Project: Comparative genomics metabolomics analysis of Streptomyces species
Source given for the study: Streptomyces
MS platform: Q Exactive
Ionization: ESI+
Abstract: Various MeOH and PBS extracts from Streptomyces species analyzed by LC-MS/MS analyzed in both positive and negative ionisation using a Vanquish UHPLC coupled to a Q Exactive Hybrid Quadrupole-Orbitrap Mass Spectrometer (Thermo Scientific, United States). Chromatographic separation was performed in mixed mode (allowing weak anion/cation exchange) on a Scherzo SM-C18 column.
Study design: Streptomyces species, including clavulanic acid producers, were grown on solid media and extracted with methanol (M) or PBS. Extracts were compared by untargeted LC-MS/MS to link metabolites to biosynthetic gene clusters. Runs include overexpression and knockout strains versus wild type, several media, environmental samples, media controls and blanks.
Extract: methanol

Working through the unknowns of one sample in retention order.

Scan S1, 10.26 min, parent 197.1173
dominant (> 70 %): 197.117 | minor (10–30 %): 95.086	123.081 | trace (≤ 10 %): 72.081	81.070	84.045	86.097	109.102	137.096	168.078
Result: Mass differences fit C2H4O2 to 137.096. Small ions: 137.096 C9H13O+, 123.081 C8H11O+, 109.102 C8H13+, 95.086 C7H11+, 86.097 C5H12N+, 81.070 C6H9+, 72.081 C4H10N+. Commonly read as 86.097 (leucine or isoleucine immonium), though other structures fit.

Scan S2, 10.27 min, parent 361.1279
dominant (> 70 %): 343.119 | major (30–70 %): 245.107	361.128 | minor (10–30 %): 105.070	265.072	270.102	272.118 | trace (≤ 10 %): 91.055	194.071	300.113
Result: Mass differences fit H2O to 343.119. Small ions: 105.070 C8H9+, 91.055 C7H7+.

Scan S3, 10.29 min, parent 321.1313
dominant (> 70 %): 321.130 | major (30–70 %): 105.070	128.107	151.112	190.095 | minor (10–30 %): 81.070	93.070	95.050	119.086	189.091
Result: Small ions: 128.107 C7H14NO+, 119.086 C9H11+, 105.070 C8H9+, 95.050 C6H7O+, 93.070 C7H9+, 81.070 C6H9+.

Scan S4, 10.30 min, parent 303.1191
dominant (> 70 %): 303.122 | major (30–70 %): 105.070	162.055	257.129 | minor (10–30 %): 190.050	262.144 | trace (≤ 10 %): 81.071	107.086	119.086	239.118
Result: Ion formula C15H20NaO5+; adduct and structure open. A better scan would help confirm this.

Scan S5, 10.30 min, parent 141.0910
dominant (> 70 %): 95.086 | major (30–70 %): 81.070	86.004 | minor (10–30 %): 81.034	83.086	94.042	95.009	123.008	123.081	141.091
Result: Ion C8H13O2+, likely [M+H]+ of C8H12O2; structure open.
Peaks:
  81.034 C5H5O+
  81.070 C6H9+
  83.086 C6H11+
  94.042 C6H6O+•
  95.086 C7H11+
  123.081 C8H11O+
  141.091 precursor

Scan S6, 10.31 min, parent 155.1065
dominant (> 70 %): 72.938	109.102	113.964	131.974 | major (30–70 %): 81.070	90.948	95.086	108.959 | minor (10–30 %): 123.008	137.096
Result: Ion C9H15O2+, likely [M+H]+ of C9H14O2; structure open.

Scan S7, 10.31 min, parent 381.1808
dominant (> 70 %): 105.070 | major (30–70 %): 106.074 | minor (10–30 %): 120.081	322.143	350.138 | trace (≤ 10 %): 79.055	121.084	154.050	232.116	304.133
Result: Ion C22H25N2O4+, likely [M+H]+ of C22H24N2O4; structure open.
Peaks:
  79.055 C6H7+
  105.070 C8H9+
  120.081 C8H10N+
  154.050 C7H8NO3+
  304.133 C20H18NO2+
  322.143 C20H20NO3+
  350.138 C21H20NO4+

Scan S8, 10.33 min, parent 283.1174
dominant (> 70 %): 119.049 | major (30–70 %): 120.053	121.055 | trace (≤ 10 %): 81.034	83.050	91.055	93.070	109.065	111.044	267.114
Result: Ion C14H19O6+, likely [M+H]+ of C14H18O6; structure open.
Peaks:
  81.034 C5H5O+
  83.050 C5H7O+
  91.055 C7H7+
  109.065 C7H9O+
  111.044 C6H7O2+
  119.049 C8H7O+

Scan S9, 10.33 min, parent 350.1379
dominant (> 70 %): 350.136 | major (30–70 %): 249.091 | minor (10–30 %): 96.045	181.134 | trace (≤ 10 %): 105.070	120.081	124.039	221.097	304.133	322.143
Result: Likely calcium adduct ion: CaC15H24N3O4+.

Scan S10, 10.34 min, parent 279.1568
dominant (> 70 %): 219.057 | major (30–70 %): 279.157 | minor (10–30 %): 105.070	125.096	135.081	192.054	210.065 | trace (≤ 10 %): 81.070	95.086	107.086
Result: Tentative composition C14H24NaO4+. A better scan would help confirm this.

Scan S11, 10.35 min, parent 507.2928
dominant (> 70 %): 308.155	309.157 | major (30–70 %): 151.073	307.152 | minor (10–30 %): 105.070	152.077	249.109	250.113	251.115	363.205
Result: Tentative composition C26H44NaO8+. This spectrum alone may not be enough to confirm it.

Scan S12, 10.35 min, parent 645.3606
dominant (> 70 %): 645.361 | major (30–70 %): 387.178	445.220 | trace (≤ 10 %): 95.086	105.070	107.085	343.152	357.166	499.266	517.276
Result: Small ions: 107.085 C8H11+, 105.070 C8H9+, 95.086 C7H11+. Candidate ion formulas, none certain: C31H53N2O12+, score 0.15.

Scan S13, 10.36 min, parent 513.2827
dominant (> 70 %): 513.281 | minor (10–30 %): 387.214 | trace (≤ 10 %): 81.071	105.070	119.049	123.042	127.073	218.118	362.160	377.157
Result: Tentative composition C28H42NaO7+. A better scan would help confirm this.
Peaks:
  81.071 C6H9+
  105.070 C8H9+
  119.049 C8H7O+
  123.042 C5H8NaO2+
  127.073 C5H12NaO2+
  377.157 C18H26NaO7+
  387.214 C21H32NaO5+
  513.281 precursor

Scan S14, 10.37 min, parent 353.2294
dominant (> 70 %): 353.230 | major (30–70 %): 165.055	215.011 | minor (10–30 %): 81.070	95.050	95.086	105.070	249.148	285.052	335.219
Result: Mass differences fit H2O to 335.219. Small ions: 105.070 C8H9+, 95.086 C7H11+, 95.050 C6H7O+, 81.070 C6H9+.

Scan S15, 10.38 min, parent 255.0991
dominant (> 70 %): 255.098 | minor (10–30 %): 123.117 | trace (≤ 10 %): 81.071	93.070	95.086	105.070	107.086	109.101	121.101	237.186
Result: Small ions: 121.101 C9H13+, 109.101 C8H13+, 107.086 C8H11+, 105.070 C8H9+, 95.086 C7H11+, 93.070 C7H9+, 81.071 C6H9+.

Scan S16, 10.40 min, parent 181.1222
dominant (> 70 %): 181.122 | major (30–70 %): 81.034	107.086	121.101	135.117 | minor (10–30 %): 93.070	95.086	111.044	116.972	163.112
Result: Mass differences fit H2O to 163.112, CH2O2 to 135.117, C2H4O2 to 121.101. Small ions: 135.117 C10H15+, 121.101 C9H13+, 111.044 C6H7O2+, 107.086 C8H11+, 95.086 C7H11+, 93.070 C7H9+, 81.034 C5H5O+.

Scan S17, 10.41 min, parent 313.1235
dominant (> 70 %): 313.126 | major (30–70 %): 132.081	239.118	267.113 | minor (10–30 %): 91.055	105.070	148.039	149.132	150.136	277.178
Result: Small ions: 149.132 C11H17+, 132.081 C9H10N+, 105.070 C8H9+, 91.055 C7H7+. Commonly read as 91.055 (benzyl or tropylium), though other structures fit.

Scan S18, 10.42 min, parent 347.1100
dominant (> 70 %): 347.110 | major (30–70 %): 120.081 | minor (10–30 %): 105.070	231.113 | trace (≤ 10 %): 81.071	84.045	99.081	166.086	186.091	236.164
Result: Small ions: 120.081 C8H10N+, 105.070 C8H9+, 99.081 C6H11O+, 84.045 C4H6NO+, 81.071 C6H9+. Commonly read as 120.081 (phenylalanine immonium), 84.045 (glutamate or glutamine fragment), though other structures fit.

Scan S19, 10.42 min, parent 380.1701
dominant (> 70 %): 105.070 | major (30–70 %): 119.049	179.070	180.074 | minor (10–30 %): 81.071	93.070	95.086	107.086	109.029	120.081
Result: Tentative composition C19H26NO7+.
Peaks:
  81.071 C6H9+
  93.070 C7H9+
  95.086 C7H11+
  105.070 C8H9+
  107.086 C8H11+
  109.029 C6H5O2+
  119.049 C8H7O+
  120.081 C8H10N+
  179.070 C10H11O3+

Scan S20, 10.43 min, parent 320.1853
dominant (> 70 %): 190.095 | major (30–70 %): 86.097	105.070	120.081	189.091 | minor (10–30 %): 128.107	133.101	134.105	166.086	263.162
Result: Ion C18H26NO4+, likely [M+H]+ of C18H25NO4; structure open.
Peaks:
  86.097 C5H12N+
  105.070 C8H9+
  120.081 C8H10N+
  128.107 C7H14NO+
  133.101 C10H13+
  166.086 C9H12NO2+
  189.091 C12H13O2+

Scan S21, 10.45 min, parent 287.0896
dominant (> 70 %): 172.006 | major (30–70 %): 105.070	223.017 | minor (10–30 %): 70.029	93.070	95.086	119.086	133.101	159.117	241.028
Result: Small ions: 159.117 C12H15+, 133.101 C10H13+, 119.086 C9H11+, 105.070 C8H9+, 95.086 C7H11+, 93.070 C7H9+, 70.029 C3H4NO+.

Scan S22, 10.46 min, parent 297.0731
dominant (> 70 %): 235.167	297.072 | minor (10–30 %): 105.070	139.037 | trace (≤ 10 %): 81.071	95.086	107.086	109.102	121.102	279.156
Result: Small ions: 109.102 C8H13+, 107.086 C8H11+, 105.070 C8H9+, 95.086 C7H11+, 81.071 C6H9+.

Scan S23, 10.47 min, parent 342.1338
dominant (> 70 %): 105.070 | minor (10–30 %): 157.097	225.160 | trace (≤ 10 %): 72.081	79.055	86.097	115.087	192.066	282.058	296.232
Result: Tentative composition C19H20NO5+.
Peaks:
  72.081 C4H10N+
  79.055 C6H7+
  86.097 C5H12N+
  105.070 C8H9+
  192.066 C10H10NO3+

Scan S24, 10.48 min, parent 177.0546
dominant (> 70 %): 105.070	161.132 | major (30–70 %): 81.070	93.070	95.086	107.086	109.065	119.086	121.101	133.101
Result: Ion formula C10H9O3+; adduct and structure open. Much of the strong signal is not assigned to this ion.

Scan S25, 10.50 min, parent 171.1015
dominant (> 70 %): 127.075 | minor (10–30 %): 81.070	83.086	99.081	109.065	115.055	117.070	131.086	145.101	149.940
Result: Ion C9H15O3+, likely [M+H]+ of C9H14O3; structure open.
Peaks:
  81.070 C6H9+
  83.086 C6H11+
  99.081 C6H11O+
  109.065 C7H9O+
  117.070 C9H9+
  127.075 C7H11O2+
Candidates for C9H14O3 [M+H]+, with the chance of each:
  8-methyl-1,4-dioxaspiro[4.4]nonane-8-carbaldehyde, CC1(C=O)CCC2(C1)OCCO2, p=0.05
  3-methylfilicinic acid, CC1=C(O)C(C)(C)C(O)CC1=O, p=0.04
  OCC1C2CCC3(OCCO3)C12, p=0.03
  other, p=0.88

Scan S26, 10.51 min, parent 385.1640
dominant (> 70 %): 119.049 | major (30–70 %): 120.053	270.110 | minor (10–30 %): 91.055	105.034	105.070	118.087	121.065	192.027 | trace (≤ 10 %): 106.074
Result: Ion C22H25O6+, likely [M+H]+ of C22H24O6; structure open. A better scan would help confirm this.
Peaks:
  91.055 C7H7+
  105.034 C7H5O+
  105.070 C8H9+
  119.049 C8H7O+
  121.065 C8H9O+
  270.110 C13H18O6+•

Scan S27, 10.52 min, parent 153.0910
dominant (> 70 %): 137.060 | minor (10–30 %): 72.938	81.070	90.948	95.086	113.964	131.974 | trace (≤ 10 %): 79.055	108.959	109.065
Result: Ion C9H13O2+, likely [M+H]+ of C9H12O2; structure open.
Peaks:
  79.055 C6H7+
  81.070 C6H9+
  95.086 C7H11+
  109.065 C7H9O+
  137.060 C8H9O2+
Candidates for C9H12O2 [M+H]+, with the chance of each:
  Cc1ccc(C(C)CC=O)o1, p=0.06
  4-methyl-3-prop-2-enylcyclopentane-1,2-dione, C=CCC1C(=O)C(=O)CC1C, p=0.04
  other, p=0.90

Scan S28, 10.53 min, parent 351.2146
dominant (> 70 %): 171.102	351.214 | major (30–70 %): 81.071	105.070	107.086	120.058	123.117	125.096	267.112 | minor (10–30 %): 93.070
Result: Small ions: 125.096 C8H13O+, 123.117 C9H15+, 107.086 C8H11+, 105.070 C8H9+, 93.070 C7H9+, 81.071 C6H9+.

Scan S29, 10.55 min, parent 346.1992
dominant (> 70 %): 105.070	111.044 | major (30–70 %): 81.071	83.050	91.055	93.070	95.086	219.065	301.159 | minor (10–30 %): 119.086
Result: Small ions: 119.086 C9H11+, 111.044 C6H7O2+, 105.070 C8H9+, 95.086 C7H11+, 93.070 C7H9+, 91.055 C7H7+, 83.050 C5H7O+, 81.071 C6H9+. Commonly read as 91.055 (benzyl or tropylium), though other structures fit.

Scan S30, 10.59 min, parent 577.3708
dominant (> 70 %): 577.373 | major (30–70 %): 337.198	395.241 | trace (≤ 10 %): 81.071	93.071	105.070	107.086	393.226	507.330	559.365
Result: Small ions: 107.086 C8H11+, 105.070 C8H9+, 93.071 C7H9+, 81.071 C6H9+. Candidate ion formulas, none certain: C31H54NaO8+, score 0.22.

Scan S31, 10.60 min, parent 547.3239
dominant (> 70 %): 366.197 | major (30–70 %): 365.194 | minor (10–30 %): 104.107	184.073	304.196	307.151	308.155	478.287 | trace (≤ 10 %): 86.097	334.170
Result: Tentative composition C29H48NaO8+. This ion alone may not settle the call. Much of the strong signal is not assigned to this ion.

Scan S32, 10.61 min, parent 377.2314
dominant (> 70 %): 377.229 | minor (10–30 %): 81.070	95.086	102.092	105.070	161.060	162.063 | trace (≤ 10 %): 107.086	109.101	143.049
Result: Small ions: 109.101 C8H13+, 107.086 C8H11+, 105.070 C8H9+, 102.092 C5H12NO+, 95.086 C7H11+, 81.070 C6H9+.

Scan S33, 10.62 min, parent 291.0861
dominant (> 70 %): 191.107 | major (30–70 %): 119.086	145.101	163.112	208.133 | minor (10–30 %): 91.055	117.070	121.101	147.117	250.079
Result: Small ions: 145.101 C11H13+, 121.101 C9H13+, 119.086 C9H11+, 117.070 C9H9+, 91.055 C7H7+. Commonly read as 91.055 (benzyl or tropylium), though other structures fit.

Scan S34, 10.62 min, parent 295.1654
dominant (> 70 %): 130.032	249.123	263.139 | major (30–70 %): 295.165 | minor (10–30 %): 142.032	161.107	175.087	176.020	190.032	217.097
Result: Tentative composition C15H23N2O4+.
Peaks:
  161.107 C10H13N2+
  175.087 C10H11N2O+
  217.097 C12H13N2O2+
  249.123 C13H17N2O3+
  263.139 C14H19N2O3+
  295.165 precursor
